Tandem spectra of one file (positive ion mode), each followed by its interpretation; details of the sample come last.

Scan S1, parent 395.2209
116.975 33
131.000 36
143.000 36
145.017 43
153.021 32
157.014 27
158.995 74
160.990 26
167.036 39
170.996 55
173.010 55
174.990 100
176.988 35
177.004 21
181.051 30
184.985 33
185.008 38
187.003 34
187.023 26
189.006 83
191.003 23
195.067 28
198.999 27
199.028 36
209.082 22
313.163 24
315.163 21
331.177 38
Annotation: Likely metal adduct ion. A better scan would help confirm this. (p = 0.55). Eluted at 669 s.

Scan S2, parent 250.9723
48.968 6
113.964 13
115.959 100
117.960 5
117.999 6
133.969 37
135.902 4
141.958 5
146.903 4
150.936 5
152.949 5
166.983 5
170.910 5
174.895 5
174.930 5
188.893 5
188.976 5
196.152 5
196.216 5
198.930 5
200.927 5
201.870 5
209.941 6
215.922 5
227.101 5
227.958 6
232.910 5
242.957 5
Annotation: Tentative formulas, best first: C3H9O9P2+ (45% of fragment height). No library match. Eluted at 733 s.

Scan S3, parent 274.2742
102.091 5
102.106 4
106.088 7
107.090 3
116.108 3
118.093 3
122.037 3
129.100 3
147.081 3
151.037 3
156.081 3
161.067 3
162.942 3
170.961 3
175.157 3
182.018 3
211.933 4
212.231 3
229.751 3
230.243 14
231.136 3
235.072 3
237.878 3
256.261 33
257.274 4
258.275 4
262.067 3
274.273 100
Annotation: Tentative composition C16H36NO2+. (p = 0.85). Eluted at 358 s.
Ranked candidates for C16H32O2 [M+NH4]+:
- Palmitic acid, CCCCCCCCCCCCCCCC(=O)O (0.18)
- other (0.82)
Peaks:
- m/z 102.091 C5H12NO+ (loss of C11H24O)
- m/z 106.088 C4H12NO2+ (loss of C12H24)
- m/z 116.108 C6H14NO+ (loss of C10H22O)
- m/z 256.261 C16H34NO+ (loss of H2O)
- m/z 274.273 C16H36NO2+ precursor

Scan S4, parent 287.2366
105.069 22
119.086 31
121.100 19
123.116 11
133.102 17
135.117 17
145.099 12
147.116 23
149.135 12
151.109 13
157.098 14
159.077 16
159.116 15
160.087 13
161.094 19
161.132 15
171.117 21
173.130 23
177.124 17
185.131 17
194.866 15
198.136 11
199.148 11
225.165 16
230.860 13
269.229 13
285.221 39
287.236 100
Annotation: Composition C20H31O+; not identified further. (p = 1.00). Eluted at 177 s.
Peaks:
- m/z 105.069 C8H9+ (loss of C12H22O)
- m/z 119.086 C9H11+ (loss of C11H20O)
- m/z 121.100 C9H13+ (loss of C11H18O)
- m/z 123.116 C9H15+ (loss of C11H16O)
- m/z 133.102 C10H13+ (loss of C10H18O)
- m/z 135.117 C10H15+ (loss of C10H16O)
- m/z 145.099 C11H13+ (loss of C9H18O)
- m/z 147.116 C11H15+ (loss of C9H16O)
- m/z 159.116 C12H15+ (loss of C8H16O)
- m/z 161.132 C12H17+ (loss of C8H14O)
- m/z 171.117 C13H15+ (loss of C7H16O)
- m/z 185.131 C14H17+ (loss of C6H14O)
- m/z 199.148 C15H19+ (loss of C5H12O)
- m/z 225.165 C17H21+ (loss of C3H10O)
- m/z 269.229 C20H29+ (loss of H2O)
- m/z 287.236 C20H31O+ precursor

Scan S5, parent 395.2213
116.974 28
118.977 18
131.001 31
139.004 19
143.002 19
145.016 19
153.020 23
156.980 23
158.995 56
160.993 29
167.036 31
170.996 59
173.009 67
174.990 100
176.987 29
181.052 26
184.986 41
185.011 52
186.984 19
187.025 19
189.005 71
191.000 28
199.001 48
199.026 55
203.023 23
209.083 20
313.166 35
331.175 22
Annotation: Likely metal adduct ion. A better scan would help confirm this. (p = 0.65). Eluted at 190 s.

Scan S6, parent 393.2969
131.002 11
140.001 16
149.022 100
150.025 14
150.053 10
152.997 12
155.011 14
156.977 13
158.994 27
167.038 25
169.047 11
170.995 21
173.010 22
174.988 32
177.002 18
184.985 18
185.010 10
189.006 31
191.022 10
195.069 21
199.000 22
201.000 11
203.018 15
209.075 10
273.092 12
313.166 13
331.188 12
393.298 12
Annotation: Tentative composition C22H42NaO4+. A better scan would help confirm this. Much of the strong signal is not assigned to this ion. Eluted at 426 s.

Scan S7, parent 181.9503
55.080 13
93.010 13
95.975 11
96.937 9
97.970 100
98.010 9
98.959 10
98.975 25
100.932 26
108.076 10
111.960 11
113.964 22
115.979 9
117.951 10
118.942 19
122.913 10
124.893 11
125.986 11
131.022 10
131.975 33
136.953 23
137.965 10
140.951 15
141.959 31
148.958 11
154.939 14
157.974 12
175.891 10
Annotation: Likely inorganic or metal-containing ion. A better scan would help confirm this. (p = 0.78). Eluted at 501 s.

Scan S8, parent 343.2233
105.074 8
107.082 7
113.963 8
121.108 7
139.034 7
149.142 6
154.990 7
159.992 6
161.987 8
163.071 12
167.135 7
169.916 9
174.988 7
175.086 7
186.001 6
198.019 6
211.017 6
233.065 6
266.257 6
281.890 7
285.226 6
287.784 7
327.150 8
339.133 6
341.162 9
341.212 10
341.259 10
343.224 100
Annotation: Tentative composition C20H32NaO3+. This ion alone may not settle the call. Eluted at 149 s.

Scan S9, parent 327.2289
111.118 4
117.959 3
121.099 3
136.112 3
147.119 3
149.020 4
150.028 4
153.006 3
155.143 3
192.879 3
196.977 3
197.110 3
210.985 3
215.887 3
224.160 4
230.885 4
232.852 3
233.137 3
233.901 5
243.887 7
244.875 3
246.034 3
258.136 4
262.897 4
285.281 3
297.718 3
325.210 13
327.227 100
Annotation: Tentative composition C20H32NaO2+. This ion alone may not settle the call. Eluted at 638 s.

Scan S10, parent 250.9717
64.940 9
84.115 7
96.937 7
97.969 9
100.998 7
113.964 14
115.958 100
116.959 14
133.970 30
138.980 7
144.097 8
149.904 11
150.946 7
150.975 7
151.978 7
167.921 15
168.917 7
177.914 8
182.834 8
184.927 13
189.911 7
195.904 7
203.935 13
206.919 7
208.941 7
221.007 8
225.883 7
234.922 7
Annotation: Tentative formulas, best first: C7H8ClN2O2S2+ (56% of fragment height). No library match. Eluted at 502 s.

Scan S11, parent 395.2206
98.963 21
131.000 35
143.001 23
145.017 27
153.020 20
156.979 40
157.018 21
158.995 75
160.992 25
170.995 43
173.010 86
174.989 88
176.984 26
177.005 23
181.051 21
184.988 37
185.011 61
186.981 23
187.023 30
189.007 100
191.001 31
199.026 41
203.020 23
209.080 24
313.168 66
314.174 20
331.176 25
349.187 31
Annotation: Likely metal adduct ion. A better scan would help confirm this. (p = 0.54). Eluted at 668 s.

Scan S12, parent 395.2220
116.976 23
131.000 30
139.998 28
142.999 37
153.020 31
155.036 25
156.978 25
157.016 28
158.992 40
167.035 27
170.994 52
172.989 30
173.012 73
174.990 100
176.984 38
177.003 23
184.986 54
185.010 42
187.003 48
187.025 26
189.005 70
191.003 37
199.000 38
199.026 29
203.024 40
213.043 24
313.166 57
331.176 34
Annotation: Likely metal adduct ion. A better scan would help confirm this. (p = 0.63). Eluted at 431 s.

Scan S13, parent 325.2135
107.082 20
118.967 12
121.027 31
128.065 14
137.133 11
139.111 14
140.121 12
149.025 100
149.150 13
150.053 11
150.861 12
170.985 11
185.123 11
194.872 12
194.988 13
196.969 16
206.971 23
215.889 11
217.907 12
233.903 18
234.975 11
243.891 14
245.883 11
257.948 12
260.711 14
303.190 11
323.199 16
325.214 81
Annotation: Composition C20H30NaO2+; not identified further. This ion alone may not settle the call. Much of the strong signal is not assigned to this ion. Eluted at 155 s.

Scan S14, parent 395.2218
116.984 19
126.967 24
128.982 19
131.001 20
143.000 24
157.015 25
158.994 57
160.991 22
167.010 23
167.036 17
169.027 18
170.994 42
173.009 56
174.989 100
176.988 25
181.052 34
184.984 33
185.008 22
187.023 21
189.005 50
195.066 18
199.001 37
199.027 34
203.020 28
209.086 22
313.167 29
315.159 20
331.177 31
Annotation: Likely metal adduct ion. A better scan would help confirm this. (p = 0.60). Eluted at 188 s.

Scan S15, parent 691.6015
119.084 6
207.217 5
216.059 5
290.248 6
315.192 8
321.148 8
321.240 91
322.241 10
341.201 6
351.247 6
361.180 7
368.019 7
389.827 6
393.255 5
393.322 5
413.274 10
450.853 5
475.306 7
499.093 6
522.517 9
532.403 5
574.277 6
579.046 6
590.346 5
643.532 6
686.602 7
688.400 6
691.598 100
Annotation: Tentative formulas, best first: C40H84O6P+ (61% of fragment height). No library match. Eluted at 191 s.

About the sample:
Species: Homo sapiens
Mass spectrometer: maXis
Study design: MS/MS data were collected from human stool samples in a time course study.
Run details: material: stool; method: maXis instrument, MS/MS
Study: Human Stool Study from Human Stool
